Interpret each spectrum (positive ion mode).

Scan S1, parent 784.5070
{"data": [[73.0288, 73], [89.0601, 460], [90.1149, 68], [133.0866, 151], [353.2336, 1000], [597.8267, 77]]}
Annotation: Fragments with one fitting formula: 133.0866 C6H13O3+, 89.0601 C4H9O2+, 73.0288 C3H5O2+. Often a marker: 133.0866 (polyethylene glycol unit), 89.0601 (polyethylene glycol unit); isomers are possible. RT 319 s.

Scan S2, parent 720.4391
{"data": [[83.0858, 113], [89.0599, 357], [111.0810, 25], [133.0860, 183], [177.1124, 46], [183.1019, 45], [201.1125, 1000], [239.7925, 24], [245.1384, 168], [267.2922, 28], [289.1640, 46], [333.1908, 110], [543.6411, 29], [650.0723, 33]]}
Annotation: Ion C32H66NO16+, likely [M+NH4]+ of C32H62O16; structure open. Confidence 0.90. RT 237 s.
Chance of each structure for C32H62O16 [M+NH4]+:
0.08 O=C(CCCCCCC(=O)OCCOCCOCCOCCOCCOCCO)OCCOCCOCCOCCOCCOCCO (in silico)
0.08 O=C(O)CCCCCCC(=O)OCCOCCOCCOCCOCCOCCOCCOCCOCCOCCOCCOCCO (in silico)
0.84 other
Fragment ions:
83.0858: C6H11+
89.0599: C4H9O2+
133.0860: C6H13O3+
177.1124: C8H17O4+
183.1019: C10H15O3+
201.1125: C10H17O4+
245.1384: C12H21O5+
289.1640: C14H25O6+
333.1908: C16H29O7+

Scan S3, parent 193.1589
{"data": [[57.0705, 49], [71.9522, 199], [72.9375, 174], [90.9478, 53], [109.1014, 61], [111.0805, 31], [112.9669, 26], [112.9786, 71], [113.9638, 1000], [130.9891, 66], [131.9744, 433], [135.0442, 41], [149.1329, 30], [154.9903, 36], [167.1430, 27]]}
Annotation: The ion is C13H21O+. A better scan would help confirm this. Much of the strong signal is not assigned to this ion. RT 287 s.

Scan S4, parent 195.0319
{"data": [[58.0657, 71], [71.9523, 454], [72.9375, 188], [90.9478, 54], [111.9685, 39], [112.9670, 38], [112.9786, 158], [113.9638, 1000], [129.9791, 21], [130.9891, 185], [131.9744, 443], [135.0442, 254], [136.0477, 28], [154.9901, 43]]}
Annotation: Likely inorganic or metal-containing ion. Confidence 0.80. RT 276 s.

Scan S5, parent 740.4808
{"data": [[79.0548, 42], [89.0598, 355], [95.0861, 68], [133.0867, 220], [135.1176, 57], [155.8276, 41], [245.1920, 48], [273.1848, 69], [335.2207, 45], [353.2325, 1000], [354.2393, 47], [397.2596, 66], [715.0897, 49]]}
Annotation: Formula candidates: C36H70NO14+ (score 0.61, explains 85%). If C36H70NO14+: fragments: 397.2596 C22H37O6+, 353.2325 C20H33O5+, 335.2207 C20H31O4+, 273.1848 C18H25O2+, 135.1176 C10H15+, 133.0867 C6H13O3+, 95.0861 C7H11+, 89.0598 C4H9O2+, 79.0548 C6H7+. RT 318 s.

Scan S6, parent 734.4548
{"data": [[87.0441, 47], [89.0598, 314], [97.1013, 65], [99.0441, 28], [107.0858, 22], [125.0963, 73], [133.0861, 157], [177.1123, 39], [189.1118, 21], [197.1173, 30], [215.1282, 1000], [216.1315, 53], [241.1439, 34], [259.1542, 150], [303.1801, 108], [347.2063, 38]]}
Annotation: Ion C33H68NO16+, likely [M+NH4]+ of C33H64O16; structure open. Confidence 0.86. RT 251 s.
Fragment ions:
87.0441: C4H7O2+
89.0598: C4H9O2+
97.1013: C7H13+
125.0963: C8H13O+
133.0861: C6H13O3+
215.1282: C11H19O4+
259.1542: C13H23O5+
303.1801: C15H27O6+

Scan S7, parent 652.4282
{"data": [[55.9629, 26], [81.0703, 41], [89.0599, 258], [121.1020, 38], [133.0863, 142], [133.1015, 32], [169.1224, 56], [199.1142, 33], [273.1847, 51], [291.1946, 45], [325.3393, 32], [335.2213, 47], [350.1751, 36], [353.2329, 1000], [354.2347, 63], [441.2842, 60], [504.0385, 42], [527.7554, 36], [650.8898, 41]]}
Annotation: Formula candidates: C32H62NO12+ (score 0.71, explains 74%). The first would be C32H58O12 as [M+NH4]+. If C32H62NO12+: fragment formulas: 353.2329 C20H33O5+, 335.2213 C20H31O4+, 291.1946 C18H27O3+, 273.1847 C18H25O2+, 169.1224 C10H17O2+, 133.0863 C6H13O3+, 89.0599 C4H9O2+, 81.0703 C6H9+. RT 317 s.

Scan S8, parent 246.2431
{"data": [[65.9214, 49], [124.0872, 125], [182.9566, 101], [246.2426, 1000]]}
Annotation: Tentative composition C14H32NO2+. RT 288 s.

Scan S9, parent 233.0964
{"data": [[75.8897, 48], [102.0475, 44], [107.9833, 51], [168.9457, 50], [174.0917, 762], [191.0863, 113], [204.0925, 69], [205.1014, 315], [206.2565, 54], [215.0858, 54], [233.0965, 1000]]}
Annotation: Tentative composition C17H13O+. The call may need more than this one scan. RT 317 s.

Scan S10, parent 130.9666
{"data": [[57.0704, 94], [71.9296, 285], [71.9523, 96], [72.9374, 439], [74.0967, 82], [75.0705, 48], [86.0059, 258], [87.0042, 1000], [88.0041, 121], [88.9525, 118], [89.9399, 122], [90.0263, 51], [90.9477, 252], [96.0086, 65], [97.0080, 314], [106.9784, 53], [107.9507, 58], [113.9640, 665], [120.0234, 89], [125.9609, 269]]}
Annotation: Reads as iron adduct ion (FeC2H5NO2+). Confidence 0.97. RT 250 s.

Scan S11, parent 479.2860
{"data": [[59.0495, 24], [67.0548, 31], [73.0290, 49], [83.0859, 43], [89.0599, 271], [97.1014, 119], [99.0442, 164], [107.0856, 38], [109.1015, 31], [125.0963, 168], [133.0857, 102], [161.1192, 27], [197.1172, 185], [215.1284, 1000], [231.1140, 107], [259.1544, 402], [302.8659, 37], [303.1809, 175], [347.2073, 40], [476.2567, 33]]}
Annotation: Ion C23H43O10+, likely [M+H]+ of C23H42O10; structure open. Confidence 0.88. RT 239 s.
Chance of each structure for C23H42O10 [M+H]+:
0.22 O=C1CCCCCCCC(=O)OCCOCCOCCOCCOCCOCCOCCO1 (in silico)
0.78 other
Fragment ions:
73.0290: C3H5O2+
83.0859: C6H11+
89.0599: C4H9O2+
97.1014: C7H13+
99.0442: C5H7O2+
125.0963: C8H13O+
133.0857: C6H13O3+
197.1172: C11H17O3+
215.1284: C11H19O4+
259.1544: C13H23O5+
303.1809: C15H27O6+
347.2073: C17H31O7+

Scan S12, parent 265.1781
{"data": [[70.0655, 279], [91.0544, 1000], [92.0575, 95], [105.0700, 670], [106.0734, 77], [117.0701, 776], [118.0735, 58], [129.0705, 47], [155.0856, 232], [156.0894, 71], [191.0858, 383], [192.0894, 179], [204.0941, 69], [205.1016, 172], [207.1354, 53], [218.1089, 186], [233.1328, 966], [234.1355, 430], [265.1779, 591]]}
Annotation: Tentatively Nortriptyline, CNCCC=C1c2ccccc2CCc2ccccc21 (C19H21N, [M+H]+). Likely class: Dibenzocycloheptenes. The selected precursor is its M+1 isotope peak. Confidence 0.67. RT 258 s.

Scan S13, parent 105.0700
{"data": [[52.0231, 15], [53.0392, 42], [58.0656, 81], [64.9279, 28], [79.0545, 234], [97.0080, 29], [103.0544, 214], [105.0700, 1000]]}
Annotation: The ion is C8H9+. RT 269 s.

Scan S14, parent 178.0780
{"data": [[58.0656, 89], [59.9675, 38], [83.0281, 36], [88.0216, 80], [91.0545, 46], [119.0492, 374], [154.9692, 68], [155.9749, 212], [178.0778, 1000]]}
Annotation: Unknown. RT 269 s.

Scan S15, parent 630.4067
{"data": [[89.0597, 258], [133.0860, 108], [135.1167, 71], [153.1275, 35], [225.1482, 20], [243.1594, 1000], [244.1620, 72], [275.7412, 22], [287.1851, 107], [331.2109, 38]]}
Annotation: Ion C29H60NO13+, likely [M+NH4]+ of C29H56O13; structure open. Confidence 0.87. RT 276 s.
Chance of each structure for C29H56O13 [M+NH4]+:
0.09 O=C(O)CCCCCCCCCC(=O)OCCOCCOCCOCCOCCOCCOCCOCCOCCO (in silico)
0.03 O=C(CCCCCCCCCC(=O)OCCOCCOCCOCCOCCO)OCCOCCOCCOCCO (in silico)
0.88 other
Fragment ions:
89.0597: C4H9O2+
133.0860: C6H13O3+
135.1167: C10H15+
243.1594: C13H23O4+
287.1851: C15H27O5+

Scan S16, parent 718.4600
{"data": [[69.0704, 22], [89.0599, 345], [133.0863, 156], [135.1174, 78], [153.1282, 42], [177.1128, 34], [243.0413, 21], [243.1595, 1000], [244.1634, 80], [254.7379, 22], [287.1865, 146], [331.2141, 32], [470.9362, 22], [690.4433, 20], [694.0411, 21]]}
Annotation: Ion C33H68NO15+, likely [M+NH4]+ of C33H64O15; structure open. Confidence 0.76. RT 280 s.
Fragment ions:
89.0599: C4H9O2+
133.0863: C6H13O3+
135.1174: C10H15+
153.1282: C10H17O+
243.1595: C13H23O4+
287.1865: C15H27O5+

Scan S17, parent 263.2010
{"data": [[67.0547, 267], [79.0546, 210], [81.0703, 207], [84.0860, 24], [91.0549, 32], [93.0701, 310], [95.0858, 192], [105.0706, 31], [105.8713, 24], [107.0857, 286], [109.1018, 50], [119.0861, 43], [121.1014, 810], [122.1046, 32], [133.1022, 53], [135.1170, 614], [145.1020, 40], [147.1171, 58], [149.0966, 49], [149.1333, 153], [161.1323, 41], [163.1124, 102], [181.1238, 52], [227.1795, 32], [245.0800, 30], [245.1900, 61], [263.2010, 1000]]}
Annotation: A weak lead: FA 17:3;O, C17H28O3, [M+H-H2O]+. Confidence 0.56. RT 306 s.
Fragment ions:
67.0547: C5H7+
79.0546: C6H7+
81.0703: C6H9+
93.0701: C7H9+
95.0858: C7H11+
107.0857: C8H11+
109.1018: C8H13+
119.0861: C9H11+
121.1014: C9H13+
133.1022: C10H13+
135.1170: C10H15+
145.1020: C11H13+
147.1171: C11H15+
149.0966: C10H13O+
149.1333: C11H17+
161.1323: C12H17+
163.1124: C11H15O+
245.1900: C17H25O+
263.2010: C17H27O2+ (precursor)

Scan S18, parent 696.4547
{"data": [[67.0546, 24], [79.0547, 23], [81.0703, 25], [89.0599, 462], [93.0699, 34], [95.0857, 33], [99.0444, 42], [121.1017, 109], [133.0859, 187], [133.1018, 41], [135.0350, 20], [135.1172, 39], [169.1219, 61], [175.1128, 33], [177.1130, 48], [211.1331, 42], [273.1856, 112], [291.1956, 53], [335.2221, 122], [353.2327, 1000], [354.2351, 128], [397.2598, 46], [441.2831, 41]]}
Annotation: Fragments with one fitting formula: 133.0859 C6H13O3+, 121.1017 C9H13+, 89.0599 C4H9O2+. Often a marker: 133.0859 (polyethylene glycol unit), 89.0599 (polyethylene glycol unit); isomers are possible. RT 317 s.

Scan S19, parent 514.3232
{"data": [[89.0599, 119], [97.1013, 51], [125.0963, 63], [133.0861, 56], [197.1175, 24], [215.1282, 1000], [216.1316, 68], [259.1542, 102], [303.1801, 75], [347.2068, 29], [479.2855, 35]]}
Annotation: Ion C23H48NO11+, likely [M+NH4]+ of C23H44O11; structure open. Confidence 0.87. RT 238 s.
Chance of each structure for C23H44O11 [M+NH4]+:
0.15 O=C(O)CCCCCCCC(=O)OCCOCCOCCOCCOCCOCCOCCO (in silico)
0.07 O=C(CCCCCCCC(=O)OCCOCCOCCOCCO)OCCOCCOCCO (in silico)
0.78 other
Fragment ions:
89.0599: C4H9O2+
97.1013: C7H13+
125.0963: C8H13O+
133.0861: C6H13O3+
215.1282: C11H19O4+
259.1542: C13H23O5+

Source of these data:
Instrument: Q Exactive
Preparation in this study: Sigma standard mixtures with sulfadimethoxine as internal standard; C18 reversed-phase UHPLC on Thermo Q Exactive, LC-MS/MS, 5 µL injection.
Sample: material: Sigma chemical standard mixture; run type: standard; method: C18 reversed-phase UHPLC, Q Exactive, LC-MS/MS
Study: ONR - Primary - Standards
